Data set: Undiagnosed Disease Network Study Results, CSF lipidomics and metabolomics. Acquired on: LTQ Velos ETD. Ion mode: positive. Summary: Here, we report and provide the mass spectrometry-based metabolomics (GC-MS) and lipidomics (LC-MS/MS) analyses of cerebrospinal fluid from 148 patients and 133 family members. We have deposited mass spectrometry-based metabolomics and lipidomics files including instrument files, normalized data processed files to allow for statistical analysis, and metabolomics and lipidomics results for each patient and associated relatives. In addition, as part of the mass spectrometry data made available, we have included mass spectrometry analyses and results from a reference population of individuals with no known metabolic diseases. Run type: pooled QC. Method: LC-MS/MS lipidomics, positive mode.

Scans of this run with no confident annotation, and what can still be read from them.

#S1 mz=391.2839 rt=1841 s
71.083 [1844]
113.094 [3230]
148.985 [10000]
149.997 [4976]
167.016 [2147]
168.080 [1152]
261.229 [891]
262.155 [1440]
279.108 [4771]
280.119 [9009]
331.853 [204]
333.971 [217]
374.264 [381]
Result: Tentative composition C24H39O4+. This scan alone may not settle the call. Some main peaks are unassigned, so the spectrum may be mixed.

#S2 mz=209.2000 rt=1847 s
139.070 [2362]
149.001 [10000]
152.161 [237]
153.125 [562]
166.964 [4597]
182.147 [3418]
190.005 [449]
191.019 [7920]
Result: Reads as siloxane background ion. This scan alone may not settle the call. Estimated probability 0.87.

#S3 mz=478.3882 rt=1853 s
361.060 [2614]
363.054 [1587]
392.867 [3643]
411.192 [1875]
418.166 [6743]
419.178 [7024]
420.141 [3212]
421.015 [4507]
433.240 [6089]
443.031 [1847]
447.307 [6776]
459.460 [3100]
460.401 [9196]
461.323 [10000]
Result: Tentative composition C29H52NO4+. This scan alone may not settle the call. Some main peaks are unassigned, so the spectrum may be mixed.

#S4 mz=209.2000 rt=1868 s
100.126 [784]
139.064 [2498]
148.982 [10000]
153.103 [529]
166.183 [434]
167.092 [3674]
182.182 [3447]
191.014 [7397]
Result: Reads as siloxane background ion. This scan alone may not settle the call. Estimated probability 0.93.

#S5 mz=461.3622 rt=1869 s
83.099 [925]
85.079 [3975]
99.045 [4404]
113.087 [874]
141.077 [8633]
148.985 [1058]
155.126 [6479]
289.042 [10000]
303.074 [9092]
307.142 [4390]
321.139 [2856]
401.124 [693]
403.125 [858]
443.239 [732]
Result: By mass alone: 141.077 C5H9N4O+, 99.045 C5H7O2+.

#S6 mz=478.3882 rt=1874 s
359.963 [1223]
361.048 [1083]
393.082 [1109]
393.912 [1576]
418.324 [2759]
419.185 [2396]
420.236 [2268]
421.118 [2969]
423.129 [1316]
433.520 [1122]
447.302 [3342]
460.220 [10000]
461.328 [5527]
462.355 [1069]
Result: Tentative composition C29H52NO4+. This scan alone may not settle the call. Some main peaks are unassigned, so the spectrum may be mixed.

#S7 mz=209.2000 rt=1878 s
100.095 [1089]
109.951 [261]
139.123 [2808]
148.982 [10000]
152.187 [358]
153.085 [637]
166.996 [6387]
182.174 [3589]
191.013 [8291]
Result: Reads as siloxane background ion. This scan alone may not settle the call. Estimated probability 0.90.

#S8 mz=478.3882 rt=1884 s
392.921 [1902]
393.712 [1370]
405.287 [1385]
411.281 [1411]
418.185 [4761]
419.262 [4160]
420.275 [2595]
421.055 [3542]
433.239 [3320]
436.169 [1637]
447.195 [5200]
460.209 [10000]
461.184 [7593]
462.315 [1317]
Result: Tentative composition C29H52NO4+. This scan alone may not settle the call. Some main peaks are unassigned, so the spectrum may be mixed.

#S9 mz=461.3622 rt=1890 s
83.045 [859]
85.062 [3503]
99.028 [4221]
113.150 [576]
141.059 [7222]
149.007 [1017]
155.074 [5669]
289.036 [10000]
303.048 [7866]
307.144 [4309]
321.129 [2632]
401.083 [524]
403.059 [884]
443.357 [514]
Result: Tentative composition C29H49O4+. This ion alone may not settle the call. Some main peaks are unassigned, so the spectrum may be mixed.

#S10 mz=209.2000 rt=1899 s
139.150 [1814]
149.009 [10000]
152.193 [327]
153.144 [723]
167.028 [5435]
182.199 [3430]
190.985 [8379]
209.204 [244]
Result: Tentative composition C13H25N2+. This scan alone may not settle the call. Some main peaks are unassigned, so the spectrum may be mixed.

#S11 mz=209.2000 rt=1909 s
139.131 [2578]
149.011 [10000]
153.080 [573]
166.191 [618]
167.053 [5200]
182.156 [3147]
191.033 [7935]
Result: Tentative composition C13H25N2+. This scan alone may not settle the call. Some main peaks are unassigned, so the spectrum may be mixed.

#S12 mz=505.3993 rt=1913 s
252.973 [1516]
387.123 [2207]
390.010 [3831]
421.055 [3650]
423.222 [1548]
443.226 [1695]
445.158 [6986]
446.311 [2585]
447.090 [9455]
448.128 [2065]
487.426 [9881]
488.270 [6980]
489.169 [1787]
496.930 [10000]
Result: Tentative composition C30H53N2O4+. This scan alone may not settle the call. Some main peaks are unassigned, so the spectrum may be mixed.

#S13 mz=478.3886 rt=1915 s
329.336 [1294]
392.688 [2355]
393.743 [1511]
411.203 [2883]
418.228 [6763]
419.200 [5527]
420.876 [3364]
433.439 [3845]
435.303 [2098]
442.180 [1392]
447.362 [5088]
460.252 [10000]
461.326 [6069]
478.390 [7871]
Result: Tentative composition C29H52NO4+. This scan alone may not settle the call. Some main peaks are unassigned, so the spectrum may be mixed.

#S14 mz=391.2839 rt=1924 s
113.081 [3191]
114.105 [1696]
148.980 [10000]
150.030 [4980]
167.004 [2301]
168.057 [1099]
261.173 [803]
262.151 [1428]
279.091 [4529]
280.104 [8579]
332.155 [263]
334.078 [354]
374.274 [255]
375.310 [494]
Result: Tentative composition C24H39O4+. This scan alone may not settle the call. Some main peaks are unassigned, so the spectrum may be mixed.

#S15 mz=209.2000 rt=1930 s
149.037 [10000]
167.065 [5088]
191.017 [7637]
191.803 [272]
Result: Tentative composition C13H25N2+. This scan alone may not settle the call. Some main peaks are unassigned, so the spectrum may be mixed.

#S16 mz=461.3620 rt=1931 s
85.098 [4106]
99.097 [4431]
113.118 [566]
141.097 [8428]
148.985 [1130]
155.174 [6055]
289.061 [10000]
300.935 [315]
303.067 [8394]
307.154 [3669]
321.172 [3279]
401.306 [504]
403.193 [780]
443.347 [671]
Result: Tentative composition C29H49O4+. This ion alone may not settle the call. Some main peaks are unassigned, so the spectrum may be mixed.

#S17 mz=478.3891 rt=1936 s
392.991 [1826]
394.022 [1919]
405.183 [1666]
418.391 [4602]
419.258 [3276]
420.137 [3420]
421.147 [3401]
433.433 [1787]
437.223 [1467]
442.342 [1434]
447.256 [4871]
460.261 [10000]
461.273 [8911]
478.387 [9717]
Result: Tentative composition C29H52NO4+. This scan alone may not settle the call. Some main peaks are unassigned, so the spectrum may be mixed.

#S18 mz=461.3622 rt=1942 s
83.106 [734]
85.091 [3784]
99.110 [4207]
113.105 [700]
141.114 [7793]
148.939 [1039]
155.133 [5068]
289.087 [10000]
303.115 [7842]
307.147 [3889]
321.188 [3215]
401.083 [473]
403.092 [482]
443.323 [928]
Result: Tentative composition C29H49O4+. This scan alone may not settle the call. Some main peaks are unassigned, so the spectrum may be mixed.

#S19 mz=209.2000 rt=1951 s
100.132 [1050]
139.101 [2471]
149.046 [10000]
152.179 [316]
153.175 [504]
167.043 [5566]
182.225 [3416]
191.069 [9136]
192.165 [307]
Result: Reads as siloxane background ion. Estimated probability 0.95.

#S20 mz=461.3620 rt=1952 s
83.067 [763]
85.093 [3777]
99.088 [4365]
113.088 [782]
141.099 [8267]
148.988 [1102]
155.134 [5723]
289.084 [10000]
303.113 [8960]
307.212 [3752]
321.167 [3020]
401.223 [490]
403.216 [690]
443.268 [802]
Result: Tentative composition C29H49O4+. This scan alone may not settle the call. Some main peaks are unassigned, so the spectrum may be mixed.

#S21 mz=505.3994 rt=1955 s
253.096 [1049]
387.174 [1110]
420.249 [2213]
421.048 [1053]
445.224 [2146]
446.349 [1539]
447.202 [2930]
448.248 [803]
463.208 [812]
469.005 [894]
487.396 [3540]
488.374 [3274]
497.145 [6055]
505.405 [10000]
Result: Tentative composition C30H53N2O4+.

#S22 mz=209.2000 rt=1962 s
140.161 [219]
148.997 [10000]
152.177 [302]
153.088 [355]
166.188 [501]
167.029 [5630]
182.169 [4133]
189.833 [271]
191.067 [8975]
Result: Reads as siloxane background ion. This scan alone may not settle the call. Estimated probability 0.93.

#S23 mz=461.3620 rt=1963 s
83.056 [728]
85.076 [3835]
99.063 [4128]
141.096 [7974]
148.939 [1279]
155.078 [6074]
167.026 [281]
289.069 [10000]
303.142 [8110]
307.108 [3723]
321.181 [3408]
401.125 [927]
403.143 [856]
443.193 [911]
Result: Tentative composition C29H49O4+. This scan alone may not settle the call. Some main peaks are unassigned, so the spectrum may be mixed.

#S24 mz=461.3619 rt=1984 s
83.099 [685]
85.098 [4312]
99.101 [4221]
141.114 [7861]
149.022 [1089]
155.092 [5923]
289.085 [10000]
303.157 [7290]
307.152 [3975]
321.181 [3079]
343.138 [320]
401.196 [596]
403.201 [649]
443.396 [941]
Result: Tentative composition C29H49O4+. This ion alone may not settle the call. Some main peaks are unassigned, so the spectrum may be mixed.

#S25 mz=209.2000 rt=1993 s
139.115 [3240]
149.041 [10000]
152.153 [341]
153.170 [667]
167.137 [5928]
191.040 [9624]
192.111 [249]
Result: Tentative composition C13H25N2+. This scan alone may not settle the call. Some main peaks are unassigned, so the spectrum may be mixed.

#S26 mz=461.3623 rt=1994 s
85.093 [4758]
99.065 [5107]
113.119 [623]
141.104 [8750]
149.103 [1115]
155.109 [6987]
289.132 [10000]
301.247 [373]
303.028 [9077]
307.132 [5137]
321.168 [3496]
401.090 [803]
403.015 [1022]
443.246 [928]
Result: Tentative composition C29H49O4+. This ion alone may not settle the call. Some main peaks are unassigned, so the spectrum may be mixed.

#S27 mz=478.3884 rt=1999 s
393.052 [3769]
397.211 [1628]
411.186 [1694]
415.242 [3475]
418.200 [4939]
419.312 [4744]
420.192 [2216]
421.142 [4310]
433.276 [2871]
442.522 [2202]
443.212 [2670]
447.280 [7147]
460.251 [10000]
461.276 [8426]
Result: Tentative composition C29H52NO4+. This scan alone may not settle the call. Some main peaks are unassigned, so the spectrum may be mixed.

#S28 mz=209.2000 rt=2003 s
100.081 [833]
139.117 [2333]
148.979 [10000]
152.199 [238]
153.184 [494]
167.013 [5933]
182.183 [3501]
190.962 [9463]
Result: Tentative composition C13H25N2+. This scan alone may not settle the call. Some main peaks are unassigned, so the spectrum may be mixed.

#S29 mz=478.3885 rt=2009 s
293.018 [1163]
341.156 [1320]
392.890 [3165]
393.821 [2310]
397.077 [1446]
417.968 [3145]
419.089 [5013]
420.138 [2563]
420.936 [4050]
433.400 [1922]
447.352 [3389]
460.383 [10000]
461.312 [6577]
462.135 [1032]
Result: Tentative composition C29H52NO4+. This scan alone may not settle the call. Some main peaks are unassigned, so the spectrum may be mixed.
